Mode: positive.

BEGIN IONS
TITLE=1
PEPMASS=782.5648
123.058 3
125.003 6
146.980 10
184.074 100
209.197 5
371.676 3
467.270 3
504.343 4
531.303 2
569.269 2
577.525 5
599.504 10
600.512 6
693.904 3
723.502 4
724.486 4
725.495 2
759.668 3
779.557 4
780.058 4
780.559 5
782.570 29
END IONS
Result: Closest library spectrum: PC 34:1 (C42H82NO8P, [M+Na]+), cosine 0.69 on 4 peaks; too weak to name it. No formula scored well. Elutes at 7.1 min.

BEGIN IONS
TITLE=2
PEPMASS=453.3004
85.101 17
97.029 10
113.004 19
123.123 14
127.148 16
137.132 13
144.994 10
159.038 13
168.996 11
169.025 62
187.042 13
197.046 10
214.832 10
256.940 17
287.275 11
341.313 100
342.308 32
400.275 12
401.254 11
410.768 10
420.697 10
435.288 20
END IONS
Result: Best ion formula, uncertain: C22H46O7P+. Some main peaks are unassigned, so the spectrum may be mixed. Elutes at 6.7 min.

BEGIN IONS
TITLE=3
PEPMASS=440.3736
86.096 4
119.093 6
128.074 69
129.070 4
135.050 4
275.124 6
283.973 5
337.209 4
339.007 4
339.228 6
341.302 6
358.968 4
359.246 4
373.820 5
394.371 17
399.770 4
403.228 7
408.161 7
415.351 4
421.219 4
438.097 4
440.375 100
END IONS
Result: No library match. No formula scored well. Precursor loses CH2O2 to 394.371. Fragments with one fitting formula: 86.096 C5H12N+. Elutes at 6.7 min.

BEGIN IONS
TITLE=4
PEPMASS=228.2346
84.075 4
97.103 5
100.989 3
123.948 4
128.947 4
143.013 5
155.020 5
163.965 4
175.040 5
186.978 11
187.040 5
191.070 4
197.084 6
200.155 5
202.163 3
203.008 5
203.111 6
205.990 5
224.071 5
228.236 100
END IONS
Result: Best ion formula, uncertain: C14H30NO+. This scan alone may not settle the call. Elutes at 6.5 min.

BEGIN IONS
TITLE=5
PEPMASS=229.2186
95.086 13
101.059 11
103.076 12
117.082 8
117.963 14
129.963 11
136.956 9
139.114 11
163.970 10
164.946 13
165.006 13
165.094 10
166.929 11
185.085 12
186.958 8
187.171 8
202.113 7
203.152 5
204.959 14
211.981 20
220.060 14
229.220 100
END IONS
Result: Best ion formula, uncertain: C14H29O2+. This scan alone may not settle the call. Elutes at 5.9 min.

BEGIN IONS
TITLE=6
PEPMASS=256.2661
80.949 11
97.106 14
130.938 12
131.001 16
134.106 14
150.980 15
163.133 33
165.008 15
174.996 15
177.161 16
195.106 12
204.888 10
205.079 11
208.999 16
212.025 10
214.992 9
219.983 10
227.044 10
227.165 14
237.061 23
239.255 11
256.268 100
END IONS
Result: Best ion formula, uncertain: C16H34NO+. This scan alone may not settle the call. Some main peaks are unassigned, so the spectrum may be mixed. Elutes at 6.2 min.

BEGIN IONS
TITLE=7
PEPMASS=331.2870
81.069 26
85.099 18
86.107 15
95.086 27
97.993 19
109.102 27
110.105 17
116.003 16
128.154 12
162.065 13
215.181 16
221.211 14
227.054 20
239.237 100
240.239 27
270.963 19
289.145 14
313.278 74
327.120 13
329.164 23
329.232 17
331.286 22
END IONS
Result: Best ion formula, uncertain: C19H39O4+. Elutes at 6.4 min.

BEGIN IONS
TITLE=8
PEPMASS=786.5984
125.001 4 C2H6O4P+
146.983 9
168.064 3
184.076 100
185.078 8
216.163 3
243.013 3
339.217 3
578.526 5
599.512 5
600.492 3
603.529 5
604.542 4
605.549 8
723.497 4
724.502 6
782.498 3
782.572 12
783.506 3
783.559 13
784.575 4
786.599 36 C44H85NO8P+ precursor
END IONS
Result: Composition C44H85NO8P+; not identified further. Likely class: Glycerophospholipids. This scan alone may not settle the call. Confidence 0.94. Elutes at 6.7 min.

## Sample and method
Organism: Mus musculus
Acquired on: Bruker impact HD (Q-TOF)
Study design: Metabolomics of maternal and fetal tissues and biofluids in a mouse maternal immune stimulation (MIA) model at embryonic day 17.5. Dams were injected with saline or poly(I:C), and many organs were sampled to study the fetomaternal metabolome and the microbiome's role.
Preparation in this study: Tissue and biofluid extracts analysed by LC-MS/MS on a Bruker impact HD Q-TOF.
Sample: treatment: saline (vehicle control); material: fetal brain; time: embryonic day 17.5
Study: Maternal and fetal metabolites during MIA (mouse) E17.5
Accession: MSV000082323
